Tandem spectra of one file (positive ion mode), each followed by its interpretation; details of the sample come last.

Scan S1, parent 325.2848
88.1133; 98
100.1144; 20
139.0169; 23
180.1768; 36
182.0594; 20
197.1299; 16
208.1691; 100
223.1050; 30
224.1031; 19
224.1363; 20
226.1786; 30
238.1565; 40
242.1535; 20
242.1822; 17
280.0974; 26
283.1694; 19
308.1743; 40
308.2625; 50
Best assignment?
Low-mass fragments fit 88.1133 C5H14N+. Elutes at 2.9 min.

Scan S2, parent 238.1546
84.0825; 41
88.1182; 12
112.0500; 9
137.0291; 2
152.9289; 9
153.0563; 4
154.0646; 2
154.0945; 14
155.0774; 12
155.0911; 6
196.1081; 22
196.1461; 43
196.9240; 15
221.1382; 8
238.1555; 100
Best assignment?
Ion formula probably C12H20N3O2+. This scan alone may not settle the call. Elutes at 2.9 min.

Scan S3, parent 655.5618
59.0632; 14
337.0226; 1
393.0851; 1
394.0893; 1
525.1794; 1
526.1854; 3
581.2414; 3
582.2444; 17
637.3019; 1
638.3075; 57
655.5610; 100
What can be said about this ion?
Ion formula probably C38H75N2O6+. This ion alone may not settle the call. Elutes at 2.9 min.

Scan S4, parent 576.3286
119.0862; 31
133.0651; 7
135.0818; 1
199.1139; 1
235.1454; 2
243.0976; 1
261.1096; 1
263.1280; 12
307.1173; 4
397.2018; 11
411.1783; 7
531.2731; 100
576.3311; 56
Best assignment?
Neutral losses: C2H7N to 531.2731. Low-mass fragments fit 119.0862 C9H11+. Candidate ion formulas, none certain: C28H51NO9P+, score 0.34. Elutes at 2.6 min.

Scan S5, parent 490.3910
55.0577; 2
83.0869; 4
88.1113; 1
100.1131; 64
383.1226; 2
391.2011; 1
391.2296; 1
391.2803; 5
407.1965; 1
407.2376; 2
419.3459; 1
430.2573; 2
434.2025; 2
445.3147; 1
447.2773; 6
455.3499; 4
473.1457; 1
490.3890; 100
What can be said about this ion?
Ion C30H52NO4+, likely [M+H]+ of C30H51NO4; structure open. Likely class: Steroids and steroid derivatives. This scan alone may not settle the call. (p = 0.71). Elutes at 2.9 min.
Fragment ions: 100.1131: C6H14N+ | 455.3499: C30H47O3+ (loss of H2O + NH3) | 490.3890: C30H52NO4+ (precursor)

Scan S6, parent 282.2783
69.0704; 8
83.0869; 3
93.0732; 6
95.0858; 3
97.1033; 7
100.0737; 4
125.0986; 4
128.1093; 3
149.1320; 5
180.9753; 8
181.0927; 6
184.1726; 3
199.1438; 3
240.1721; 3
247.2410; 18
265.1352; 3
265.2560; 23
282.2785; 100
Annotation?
The ion is C18H36NO+. Elutes at 2.7 min.

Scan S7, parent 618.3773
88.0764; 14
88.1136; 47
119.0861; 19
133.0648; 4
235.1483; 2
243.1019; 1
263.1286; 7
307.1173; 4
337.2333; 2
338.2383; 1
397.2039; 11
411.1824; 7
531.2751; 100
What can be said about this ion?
Low-mass fragments fit 119.0861 C9H11+, 88.0764 C4H10NO+. Elutes at 2.8 min.

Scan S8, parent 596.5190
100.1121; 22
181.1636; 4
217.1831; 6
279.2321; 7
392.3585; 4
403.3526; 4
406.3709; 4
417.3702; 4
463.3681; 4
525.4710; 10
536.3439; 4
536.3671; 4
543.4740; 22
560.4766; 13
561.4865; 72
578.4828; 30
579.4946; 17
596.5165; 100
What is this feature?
Neutral losses: NH3 to 579.4946. Low-mass fragments fit 100.1121 C6H14N+. Elutes at 2.6 min.

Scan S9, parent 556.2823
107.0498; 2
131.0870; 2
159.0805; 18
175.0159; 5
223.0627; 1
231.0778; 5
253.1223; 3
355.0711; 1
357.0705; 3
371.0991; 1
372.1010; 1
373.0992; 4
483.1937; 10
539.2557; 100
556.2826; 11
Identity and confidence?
Neutral losses: NH3 to 539.2557. Candidate ion formulas, none certain: C31H43NO6P+, score 0.08. Elutes at 2.9 min.

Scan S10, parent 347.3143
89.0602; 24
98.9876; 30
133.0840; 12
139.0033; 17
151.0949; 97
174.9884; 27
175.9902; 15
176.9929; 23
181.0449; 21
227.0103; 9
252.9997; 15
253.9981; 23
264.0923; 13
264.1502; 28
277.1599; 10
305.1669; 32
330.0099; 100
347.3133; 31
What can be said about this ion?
The ion is C20H43O4+. This scan alone may not settle the call. Elutes at 2.7 min.

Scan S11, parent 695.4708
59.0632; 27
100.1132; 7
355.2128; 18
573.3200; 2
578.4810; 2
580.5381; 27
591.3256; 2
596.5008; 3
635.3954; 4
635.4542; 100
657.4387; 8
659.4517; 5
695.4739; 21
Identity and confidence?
Neutral losses: C2H4O2 to 635.4542. Low-mass fragments fit 100.1132 C6H14N+. Elutes at 2.9 min.

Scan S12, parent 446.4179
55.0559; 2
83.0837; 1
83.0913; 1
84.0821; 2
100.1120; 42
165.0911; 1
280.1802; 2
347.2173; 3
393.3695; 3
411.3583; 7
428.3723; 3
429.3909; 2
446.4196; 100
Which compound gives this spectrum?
Low-mass fragments fit 100.1120 C6H14N+. Candidate ion formulas, none certain: C26H56NO4+, score 0.41. Elutes at 2.8 min.

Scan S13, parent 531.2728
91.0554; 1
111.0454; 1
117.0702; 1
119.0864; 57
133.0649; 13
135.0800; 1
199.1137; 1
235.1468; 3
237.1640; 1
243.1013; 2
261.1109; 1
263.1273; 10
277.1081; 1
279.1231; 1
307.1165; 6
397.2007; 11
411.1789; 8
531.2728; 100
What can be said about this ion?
Ion formula probably C33H39O6+. This ion alone may not settle the call. (p = 0.59). Elutes at 2.6 min.
Fragment ions: 119.0864: C9H11+ | 133.0649: C9H9O+ | 263.1273: C15H19O4+ | 307.1165: C16H19O6+ | 397.2007: C24H29O5+ | 411.1789: C24H27O6+ | 531.2728: C33H39O6+ (precursor)

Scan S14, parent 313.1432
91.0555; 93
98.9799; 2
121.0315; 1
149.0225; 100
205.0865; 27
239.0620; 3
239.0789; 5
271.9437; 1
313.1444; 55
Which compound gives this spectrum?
[M+H]+ of C19H20O4; probably Benzyl butyl phthalate, CCCCOC(=O)c1ccccc1C(=O)OCc1ccccc1 or a near isomer. Likely class: Benzene and substituted derivatives. (p = 0.81). Elutes at 2.9 min.
Fragment ions: 91.0555: C7H7+ | 149.0225: C8H5O3+ | 205.0865: C12H13O3+ | 313.1444: C19H21O4+ (precursor)
Possible structures for C19H20O4 [M+H]+ (probability): Benzyl butyl phthalate, CCCCOC(=O)c1ccccc1C(=O)OCc1ccccc1: 0.45 | not listed: 0.55

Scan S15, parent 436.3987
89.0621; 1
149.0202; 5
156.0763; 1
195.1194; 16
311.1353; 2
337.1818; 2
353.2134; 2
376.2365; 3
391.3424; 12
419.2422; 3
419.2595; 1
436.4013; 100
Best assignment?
Ion formula probably C24H54NO5+. Elutes at 2.6 min.

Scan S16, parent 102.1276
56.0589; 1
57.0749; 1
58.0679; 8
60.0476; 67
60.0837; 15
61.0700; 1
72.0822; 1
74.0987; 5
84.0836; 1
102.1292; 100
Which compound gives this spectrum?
Ion formula probably C6H16N+. Elutes at 2.9 min.

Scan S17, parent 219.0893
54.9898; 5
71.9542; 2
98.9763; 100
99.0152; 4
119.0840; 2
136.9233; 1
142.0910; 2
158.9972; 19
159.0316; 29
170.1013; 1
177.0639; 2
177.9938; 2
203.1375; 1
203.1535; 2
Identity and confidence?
Reads as metal adduct ion. (p = 0.71). Elutes at 2.9 min.

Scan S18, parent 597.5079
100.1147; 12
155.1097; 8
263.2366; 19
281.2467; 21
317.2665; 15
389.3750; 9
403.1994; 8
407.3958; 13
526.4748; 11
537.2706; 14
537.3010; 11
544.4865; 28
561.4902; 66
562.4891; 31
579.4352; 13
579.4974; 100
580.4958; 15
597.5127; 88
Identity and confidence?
Ion formula probably C36H69O6+. (p = 0.77). Elutes at 2.6 min.
Fragment ions: 263.2366: C18H31O+ | 281.2467: C18H33O2+ | 526.4748: C36H62O2+• | 544.4865: C36H64O3+• | 561.4902: C36H65O4+ (loss of 2 H2O) | 579.4974: C36H67O5+ (loss of H2O) | 597.5127: C36H69O6+ (precursor)

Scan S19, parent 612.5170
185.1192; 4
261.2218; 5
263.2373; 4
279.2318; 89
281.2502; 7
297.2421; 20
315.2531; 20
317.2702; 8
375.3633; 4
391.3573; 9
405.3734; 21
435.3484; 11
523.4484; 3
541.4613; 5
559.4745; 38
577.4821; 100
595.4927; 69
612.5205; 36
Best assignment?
Ion C36H70NO6+, likely [M+NH4]+ of C36H66O6; structure open. (p = 0.84). Elutes at 2.6 min.
Fragment ions: 261.2218: C18H29O+ | 279.2318: C18H31O2+ | 297.2421: C18H33O3+ | 315.2531: C18H35O4+ | 317.2702: C18H37O4+ | 391.3573: C26H47O2+ | 405.3734: C27H49O2+ | 541.4613: C36H61O3+ (loss of H9NO3) | 559.4745: C36H63O4+ (loss of 2 H2O + NH3) | 577.4821: C36H65O5+ (loss of H2O + NH3) | 595.4927: C36H67O6+ (loss of NH3) | 612.5205: C36H70NO6+ (precursor)

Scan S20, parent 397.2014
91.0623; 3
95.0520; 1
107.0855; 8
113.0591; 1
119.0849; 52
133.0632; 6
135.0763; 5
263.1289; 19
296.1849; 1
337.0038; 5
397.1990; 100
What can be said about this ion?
The ion is C24H29O5+. (p = 0.94). Elutes at 2.7 min.
Fragment ions: 107.0855: C8H11+ | 119.0849: C9H11+ | 263.1289: C15H19O4+ | 397.1990: C24H29O5+ (precursor)
Possible structures for C24H30O6 [M+H-H2O]+ (probability): Dimethyldibenzylidene sorbitol, Cc1ccc(C2OC3COC(c4ccc(C)c(C)c4)OC3C(C(O)CO)O2)cc1C: 0.21 | Cc1ccc(C)c(C2OC3COC(c4cc(C)ccc4C)OC3C(C(O)CO)O2)c1: 0.04 | not listed: 0.75

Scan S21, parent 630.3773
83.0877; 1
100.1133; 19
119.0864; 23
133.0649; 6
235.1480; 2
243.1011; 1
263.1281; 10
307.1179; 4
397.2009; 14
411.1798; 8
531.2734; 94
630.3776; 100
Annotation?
Low-mass fragments fit 119.0864 C9H11+, 100.1133 C6H14N+. Candidate ion formulas, none certain: C32H57NO9P+, score 0.26; C39H52NO6+, score 0.11. Elutes at 2.6 min.

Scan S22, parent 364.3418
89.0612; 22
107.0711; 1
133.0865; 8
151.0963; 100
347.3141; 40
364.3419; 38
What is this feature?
[M+NH4]+ of C20H42O4; probably 2-[2-(2-tetradecoxyethoxy)ethoxy]ethanol, CCCCCCCCCCCCCCOCCOCCOCCO or a near isomer. Likely class: Organooxygen compounds. (p = 0.72). Elutes at 2.7 min.
Fragment ions: 151.0963: C6H15O4+ | 347.3141: C20H43O4+ (loss of NH3) | 364.3419: C20H46NO4+ (precursor)
Possible structures for C20H42O4 [M+NH4]+ (probability): 2-[2-(2-tetradecoxyethoxy)ethoxy]ethanol, CCCCCCCCCCCCCCOCCOCCOCCO: 0.72 | not listed: 0.28

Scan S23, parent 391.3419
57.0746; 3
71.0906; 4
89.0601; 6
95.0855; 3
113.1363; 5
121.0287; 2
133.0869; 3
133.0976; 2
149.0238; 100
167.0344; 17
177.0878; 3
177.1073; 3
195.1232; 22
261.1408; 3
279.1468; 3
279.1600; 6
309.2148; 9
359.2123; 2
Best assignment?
The ion is C22H47O5+. This scan alone may not settle the call. Elutes at 2.6 min.

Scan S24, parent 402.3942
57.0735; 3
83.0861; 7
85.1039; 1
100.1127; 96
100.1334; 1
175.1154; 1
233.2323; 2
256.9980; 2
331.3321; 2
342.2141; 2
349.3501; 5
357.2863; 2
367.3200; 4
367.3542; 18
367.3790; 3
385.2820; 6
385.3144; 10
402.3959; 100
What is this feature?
The ion is C24H52NO3+. This scan alone may not settle the call. (p = 0.96). Elutes at 2.8 min.
Fragment ions: 83.0861: C6H11+ | 100.1127: C6H14N+ | 402.3959: C24H52NO3+ (precursor)

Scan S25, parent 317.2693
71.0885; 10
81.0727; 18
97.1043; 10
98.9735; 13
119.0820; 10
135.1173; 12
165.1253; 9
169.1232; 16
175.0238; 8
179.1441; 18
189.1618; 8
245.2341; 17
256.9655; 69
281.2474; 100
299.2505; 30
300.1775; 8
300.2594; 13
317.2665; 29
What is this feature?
Tentatively 9,10-Dihydroxystearic acid, CCCCCCCCC(O)C(O)CCCCCCCC(=O)O or a related isomer (C18H36O4, [M+H]+). Elutes at 2.8 min.

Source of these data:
Organism: Homo sapiens
Study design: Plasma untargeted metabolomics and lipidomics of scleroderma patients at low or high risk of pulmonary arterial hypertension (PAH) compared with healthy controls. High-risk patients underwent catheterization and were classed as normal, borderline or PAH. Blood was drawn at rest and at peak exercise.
Sample metadata: treatment: peak exercise; clinical group: healthy control; material: plasma; method: reversed-phase LC-MS, positive mode, QTOF
Dataset: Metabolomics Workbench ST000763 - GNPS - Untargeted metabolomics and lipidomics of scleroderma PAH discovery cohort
